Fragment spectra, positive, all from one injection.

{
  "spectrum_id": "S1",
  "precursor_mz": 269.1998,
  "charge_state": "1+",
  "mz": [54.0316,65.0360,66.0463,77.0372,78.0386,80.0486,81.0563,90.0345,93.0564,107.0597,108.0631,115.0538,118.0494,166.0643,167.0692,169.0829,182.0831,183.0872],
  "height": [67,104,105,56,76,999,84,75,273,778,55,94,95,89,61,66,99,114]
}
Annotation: Likely 6PPD, CC(C)CC(C)Nc1ccc(Nc2ccccc2)cc1 (C18H24N2, [M+H]+). Class: Organonitrogen compounds. RT 111 s.
Peak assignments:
- 115.0538: C9H7+ loss of C9H18N2
- 107.0597: C6H7N2+ loss of C12H18
- 90.0345: C6H4N+ loss of C12H21N
- 80.0486: C5H6N+ loss of C13H19N
- 77.0372: C6H5+ phenyl
Structure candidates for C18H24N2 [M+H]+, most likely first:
- 6PPD, CC(C)CC(C)Nc1ccc(Nc2ccccc2)cc1 (0.88)
- 4-N-hexan-2-yl-1-N-phenylbenzene-1,4-diamine, CCCCC(C)Nc1ccc(Nc2ccccc2)cc1 (0.04)
- other (0.08)

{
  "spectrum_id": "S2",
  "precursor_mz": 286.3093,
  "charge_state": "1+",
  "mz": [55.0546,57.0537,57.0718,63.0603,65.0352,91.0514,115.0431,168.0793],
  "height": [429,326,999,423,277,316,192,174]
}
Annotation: Ion formula probably C18H40NO+. This scan alone may not settle the call. Much of the strong signal is not assigned to this ion. RT 140 s.

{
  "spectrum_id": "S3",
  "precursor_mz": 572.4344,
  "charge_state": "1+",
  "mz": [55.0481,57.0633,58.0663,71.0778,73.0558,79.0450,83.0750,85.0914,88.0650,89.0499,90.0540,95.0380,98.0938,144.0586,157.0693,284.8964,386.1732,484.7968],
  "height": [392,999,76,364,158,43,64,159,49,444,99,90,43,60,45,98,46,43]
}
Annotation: Ion formula C28H62NO10+; adduct and structure open. This scan alone may not settle the call. Much of the strong signal is not assigned to this ion. RT 142 s.

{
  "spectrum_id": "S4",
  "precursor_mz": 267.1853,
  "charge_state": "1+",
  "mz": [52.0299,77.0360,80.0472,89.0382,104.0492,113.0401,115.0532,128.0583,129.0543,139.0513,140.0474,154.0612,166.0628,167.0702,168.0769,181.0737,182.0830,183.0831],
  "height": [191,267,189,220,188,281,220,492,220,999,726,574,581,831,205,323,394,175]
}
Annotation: Likely calcium adduct ion: CaC14H29NO+. RT 109 s.

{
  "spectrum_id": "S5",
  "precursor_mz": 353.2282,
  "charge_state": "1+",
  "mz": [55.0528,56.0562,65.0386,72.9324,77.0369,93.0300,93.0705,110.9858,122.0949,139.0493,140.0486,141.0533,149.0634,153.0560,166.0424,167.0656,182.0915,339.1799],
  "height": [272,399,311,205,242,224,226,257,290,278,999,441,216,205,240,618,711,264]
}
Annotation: Ion formula probably C20H33O5+. This scan alone may not settle the call. Much of the strong signal is not assigned to this ion. RT 111 s.

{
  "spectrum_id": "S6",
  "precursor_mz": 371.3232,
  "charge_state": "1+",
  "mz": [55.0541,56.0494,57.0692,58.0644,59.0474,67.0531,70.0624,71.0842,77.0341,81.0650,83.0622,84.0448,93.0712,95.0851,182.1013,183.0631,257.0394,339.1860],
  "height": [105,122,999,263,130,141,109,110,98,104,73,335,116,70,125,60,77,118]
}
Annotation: Ion formula probably C21H43N2O3+. This scan alone may not settle the call. RT 141 s.
Peak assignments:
- 95.0851: C7H11+
- 93.0712: C7H9+
- 84.0448: C4H6NO+
- 71.0842: C5H11+
- 67.0531: C5H7+
- 59.0474: C3H7O+
- 58.0644: C3H8N+
- 57.0692: C4H9+
- 56.0494: C3H6N+
- 55.0541: C4H7+

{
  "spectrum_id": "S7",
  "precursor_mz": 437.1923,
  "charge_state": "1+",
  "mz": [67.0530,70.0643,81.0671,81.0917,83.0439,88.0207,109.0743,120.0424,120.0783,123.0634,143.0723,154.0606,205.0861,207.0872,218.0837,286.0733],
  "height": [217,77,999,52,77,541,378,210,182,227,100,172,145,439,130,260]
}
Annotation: Ion formula probably C24H30NaO6+. This scan alone may not settle the call. RT 133 s.
Peak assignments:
- 207.0872: C8H15O6+
- 205.0861: C12H13O3+
- 123.0634: C4H11O4+
Structure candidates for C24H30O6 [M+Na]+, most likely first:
- Eplerenone, COC(=O)C1CC2=CC(=O)CCC2(C)C23OC2CC2(C)C(CCC24CCC(=O)O4)C13 (0.24)
- other (0.76)

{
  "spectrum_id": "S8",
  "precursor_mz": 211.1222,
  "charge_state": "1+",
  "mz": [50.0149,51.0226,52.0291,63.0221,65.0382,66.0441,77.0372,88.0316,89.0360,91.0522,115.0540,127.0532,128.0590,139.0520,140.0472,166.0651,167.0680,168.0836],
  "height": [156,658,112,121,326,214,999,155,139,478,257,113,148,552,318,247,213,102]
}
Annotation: C14H15N2+; most likely C14H14N2 as [M+H]+. No structure assigned. RT 115 s.
Peak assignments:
- 166.0651: C12H8N+ loss of C2H7N
- 127.0532: C10H7+ loss of C4H8N2
- 115.0540: C9H7+ loss of C5H8N2
- 77.0372: C6H5+ loss of C8H10N2
- 65.0382: C5H5+ loss of C9H10N2
- 63.0221: C5H3+ loss of C9H12N2
- 51.0226: C4H3+ loss of C10H12N2
Structure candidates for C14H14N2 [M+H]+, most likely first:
- N,N-diphenylaziridin-1-amine, c1ccc(N(c2ccccc2)N2CC2)cc1 (0.07)
- 2-ethenyl-1,1-diphenylhydrazine, C=CNN(c1ccccc1)c1ccccc1 (0.05)
- other (0.88)

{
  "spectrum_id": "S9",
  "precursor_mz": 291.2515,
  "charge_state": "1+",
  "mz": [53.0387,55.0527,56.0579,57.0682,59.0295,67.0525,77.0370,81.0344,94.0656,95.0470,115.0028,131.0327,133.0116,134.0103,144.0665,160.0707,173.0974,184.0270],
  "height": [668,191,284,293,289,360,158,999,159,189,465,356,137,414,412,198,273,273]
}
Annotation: Ion formula probably C16H35O4+. This scan alone may not settle the call. RT 147 s.

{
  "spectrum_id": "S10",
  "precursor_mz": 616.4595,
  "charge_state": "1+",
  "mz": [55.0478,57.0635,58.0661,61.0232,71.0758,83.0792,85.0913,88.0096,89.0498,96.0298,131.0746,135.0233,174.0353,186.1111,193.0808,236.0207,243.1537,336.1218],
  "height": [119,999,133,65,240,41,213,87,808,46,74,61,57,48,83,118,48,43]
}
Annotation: Ion formula probably C30H66NO11+. This scan alone may not settle the call. Much of the strong signal is not assigned to this ion. RT 142 s.

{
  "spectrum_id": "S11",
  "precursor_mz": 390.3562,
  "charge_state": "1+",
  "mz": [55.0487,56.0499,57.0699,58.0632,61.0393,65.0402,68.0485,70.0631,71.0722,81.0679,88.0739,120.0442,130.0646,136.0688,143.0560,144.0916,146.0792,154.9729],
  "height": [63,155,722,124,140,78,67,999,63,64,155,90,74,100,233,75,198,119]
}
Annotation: By mass alone: 146.0792 C6H12NO3+, 88.0739 C4H10NO+, 57.0699 C4H9+, 56.0499 C3H6N+. RT 138 s.

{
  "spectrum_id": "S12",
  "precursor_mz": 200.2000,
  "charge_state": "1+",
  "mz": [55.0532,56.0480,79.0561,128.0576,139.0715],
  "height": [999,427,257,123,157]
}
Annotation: C12H26NO+; most likely C12H25NO as [M+H]+. No structure assigned. RT 148 s.
Peak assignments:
- 56.0480: C3H6N+ loss of C9H20O
- 55.0532: C4H7+ loss of C8H19NO
Structure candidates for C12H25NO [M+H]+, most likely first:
- CCC(CO)CC1CCCN(CC)C1 (in silico) (0.10)
- 2-(methylamino)-1-(1,2,2,3-tetramethylcyclopentyl)ethanol, CNCC(O)C1(C)CCC(C)C1(C)C (0.06)
- other (0.84)

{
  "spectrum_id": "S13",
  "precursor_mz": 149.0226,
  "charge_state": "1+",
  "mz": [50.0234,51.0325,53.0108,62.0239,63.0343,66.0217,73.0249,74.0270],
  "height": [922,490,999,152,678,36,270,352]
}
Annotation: Ion formula probably C8H5O3+. Much of the strong signal is not assigned to this ion. RT 154 s.

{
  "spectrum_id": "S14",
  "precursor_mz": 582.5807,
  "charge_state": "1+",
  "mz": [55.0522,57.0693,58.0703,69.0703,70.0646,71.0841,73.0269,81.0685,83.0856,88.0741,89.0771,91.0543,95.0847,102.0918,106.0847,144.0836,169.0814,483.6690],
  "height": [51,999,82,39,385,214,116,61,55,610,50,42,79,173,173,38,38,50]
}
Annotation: Candidate ion formulas, none certain: C37H76NO3+ 0.80. The first would be C37H75NO3 as [M+H]+. Under C37H76NO3+: fragment formulas: 106.0847 C4H12NO2+, 102.0918 C5H12NO+, 95.0847 C7H11+, 91.0543 C7H7+, 88.0741 C4H10NO+, 83.0856 C6H11+, 81.0685 C6H9+, 73.0269 C3H5O2+, 71.0841 C5H11+, 70.0646 C4H8N+, 57.0693 C4H9+. RT 149 s.

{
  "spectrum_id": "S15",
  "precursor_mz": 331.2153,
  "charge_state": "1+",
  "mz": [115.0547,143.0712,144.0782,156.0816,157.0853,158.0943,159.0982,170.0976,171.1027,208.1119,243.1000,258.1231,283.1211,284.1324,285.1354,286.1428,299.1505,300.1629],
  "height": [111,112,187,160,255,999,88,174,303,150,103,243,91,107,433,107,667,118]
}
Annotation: [M]+ of C23H27N2; best candidate, uncertain: CN1C(=CC2=[N+](C)c3ccccc3C2(C)C)C(C)(C)c2ccccc21. RT 108 s.

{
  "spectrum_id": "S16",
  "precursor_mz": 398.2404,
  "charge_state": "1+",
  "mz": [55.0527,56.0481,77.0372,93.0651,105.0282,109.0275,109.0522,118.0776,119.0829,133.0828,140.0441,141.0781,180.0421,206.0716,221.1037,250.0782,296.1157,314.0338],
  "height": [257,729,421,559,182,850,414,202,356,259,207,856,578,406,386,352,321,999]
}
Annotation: C21H33N3NaO3+; most likely C21H33N3O3 as [M+Na]+. No structure assigned. Another ion of the same compound would help confirm this. RT 127 s.
Peak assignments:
- 221.1037: C13H14N2Na+ loss of C8H19NO3
- 109.0275: C6H5O2+
- 105.0282: C2H5N2O3+
- 93.0651: C2H9N2O2+
- 56.0481: C3H6N+
- 55.0527: C4H7+

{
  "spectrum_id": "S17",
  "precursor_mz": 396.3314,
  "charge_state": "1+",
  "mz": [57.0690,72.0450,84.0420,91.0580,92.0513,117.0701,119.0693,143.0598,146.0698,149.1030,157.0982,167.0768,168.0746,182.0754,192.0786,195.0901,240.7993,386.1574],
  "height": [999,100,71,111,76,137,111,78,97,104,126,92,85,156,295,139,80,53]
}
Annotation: C20H46NO6+; most likely C20H42O6 as [M+NH4]+. No structure assigned. Class: Organooxygen compounds. This scan alone may not settle the call. RT 146 s.
Peak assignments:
- 119.0693: C5H11O3+
- 117.0701: C9H9+
- 57.0690: C4H9+

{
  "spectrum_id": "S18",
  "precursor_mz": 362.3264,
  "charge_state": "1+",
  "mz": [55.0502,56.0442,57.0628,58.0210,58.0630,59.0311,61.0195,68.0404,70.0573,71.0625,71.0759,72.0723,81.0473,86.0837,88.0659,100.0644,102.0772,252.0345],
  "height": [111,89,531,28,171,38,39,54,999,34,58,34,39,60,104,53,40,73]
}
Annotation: Ion formula probably C20H44NO4+. This scan alone may not settle the call. Much of the strong signal is not assigned to this ion. RT 121 s.

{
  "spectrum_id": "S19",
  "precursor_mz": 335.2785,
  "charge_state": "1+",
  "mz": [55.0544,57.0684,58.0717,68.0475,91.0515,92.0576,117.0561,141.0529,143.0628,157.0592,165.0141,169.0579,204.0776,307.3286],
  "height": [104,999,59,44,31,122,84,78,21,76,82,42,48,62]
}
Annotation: C18H39O5+; most likely C18H38O5 as [M+H]+. No structure assigned. Class: Organooxygen compounds. This scan alone may not settle the call. RT 146 s.
Peak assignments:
- 57.0684: C4H9+
- 55.0544: C4H7+
Structure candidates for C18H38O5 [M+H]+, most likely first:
- 2-[2-[2-(2-decoxyethoxy)ethoxy]ethoxy]ethanol, CCCCCCCCCCOCCOCCOCCOCCO (0.42)
- 2-[2-[2-[2-(3-methylnonoxy)ethoxy]ethoxy]ethoxy]ethanol, CCCCCCC(C)CCOCCOCCOCCOCCO (0.05)
- other (0.53)

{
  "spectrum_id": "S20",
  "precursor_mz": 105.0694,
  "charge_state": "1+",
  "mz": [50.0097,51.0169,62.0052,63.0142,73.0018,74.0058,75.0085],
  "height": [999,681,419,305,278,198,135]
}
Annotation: Ion formula C8H9+; adduct and structure open. Much of the strong signal is not assigned to this ion. RT 127 s.

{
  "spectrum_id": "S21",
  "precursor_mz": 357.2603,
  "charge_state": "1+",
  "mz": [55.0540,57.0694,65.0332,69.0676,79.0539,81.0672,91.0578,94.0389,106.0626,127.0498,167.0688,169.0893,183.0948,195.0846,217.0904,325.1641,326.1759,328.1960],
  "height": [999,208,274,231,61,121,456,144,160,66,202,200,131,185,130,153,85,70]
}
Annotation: Ion formula C20H37O5+; adduct and structure open. This scan alone may not settle the call. Much of the strong signal is not assigned to this ion. RT 147 s.

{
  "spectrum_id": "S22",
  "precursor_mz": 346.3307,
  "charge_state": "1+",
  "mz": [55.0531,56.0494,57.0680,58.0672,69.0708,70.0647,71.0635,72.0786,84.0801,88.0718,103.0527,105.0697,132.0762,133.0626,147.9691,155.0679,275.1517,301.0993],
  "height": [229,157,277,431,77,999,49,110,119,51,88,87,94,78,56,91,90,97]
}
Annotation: [M+H]+ of C20H43NO3; a weak lead is 2-[2-(2-hydroxyethoxy)ethyl-tetradecylamino]ethanol, CCCCCCCCCCCCCCN(CCO)CCOCCO or something close to it. This scan alone may not settle the call. RT 137 s.
Peak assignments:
- 105.0697: C8H9+
- 84.0801: C5H10N+
- 70.0647: C4H8N+
- 69.0708: C5H9+
- 56.0494: C3H6N+
- 55.0531: C4H7+

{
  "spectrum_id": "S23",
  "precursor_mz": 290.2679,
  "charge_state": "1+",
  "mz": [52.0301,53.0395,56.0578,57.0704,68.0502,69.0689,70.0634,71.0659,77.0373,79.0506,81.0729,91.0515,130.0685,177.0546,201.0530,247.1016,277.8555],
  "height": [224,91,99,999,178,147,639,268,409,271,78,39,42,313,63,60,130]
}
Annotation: Ion formula probably C16H36NO3+. RT 104 s.
Peak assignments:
- 77.0373: C6H5+
- 70.0634: C4H8N+
- 69.0689: C5H9+
- 68.0502: C4H6N+
- 57.0704: C4H9+
- 53.0395: C4H5+
Structure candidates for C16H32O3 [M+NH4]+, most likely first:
- 16-hydroxypalmitic acid, O=C(O)CCCCCCCCCCCCCCCO (0.13)
- other (0.87)

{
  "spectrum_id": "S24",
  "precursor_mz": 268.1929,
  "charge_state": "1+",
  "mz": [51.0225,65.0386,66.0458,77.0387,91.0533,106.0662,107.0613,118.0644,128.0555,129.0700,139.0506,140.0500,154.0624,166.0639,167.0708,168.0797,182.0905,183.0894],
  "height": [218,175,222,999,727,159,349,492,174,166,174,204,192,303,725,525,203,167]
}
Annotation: By mass alone: 77.0387 C6H5+, 65.0386 C5H5+. RT 117 s.

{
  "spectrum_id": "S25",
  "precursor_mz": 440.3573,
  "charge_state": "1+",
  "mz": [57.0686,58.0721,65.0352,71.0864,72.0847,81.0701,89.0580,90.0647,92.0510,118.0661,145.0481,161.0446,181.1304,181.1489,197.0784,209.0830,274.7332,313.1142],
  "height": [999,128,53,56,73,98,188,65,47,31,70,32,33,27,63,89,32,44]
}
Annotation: [M+NH4]+ of C22H46O7; a weak lead is CCCCCCCCCCOCCOCCOCCOCCOCCOCCO or something close to it. This scan alone may not settle the call. RT 145 s.
Peak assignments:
- 145.0481: C6H9O4+
- 89.0580: C4H9O2+
- 81.0701: C6H9+
- 71.0864: C5H11+
- 57.0686: C4H9+
Structure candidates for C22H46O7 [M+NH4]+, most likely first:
- CCCCCCCCCCOCCOCCOCCOCCOCCOCCO (0.66)
- other (0.34)

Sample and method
Species: Antarctic bacteria
Instrument: Agilent QTOF
Preparation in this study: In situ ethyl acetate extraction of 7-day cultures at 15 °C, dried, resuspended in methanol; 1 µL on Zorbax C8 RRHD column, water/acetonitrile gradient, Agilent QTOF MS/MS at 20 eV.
Run details: treatment: lipopolysaccharide (LPS); medium: IMA
Dataset: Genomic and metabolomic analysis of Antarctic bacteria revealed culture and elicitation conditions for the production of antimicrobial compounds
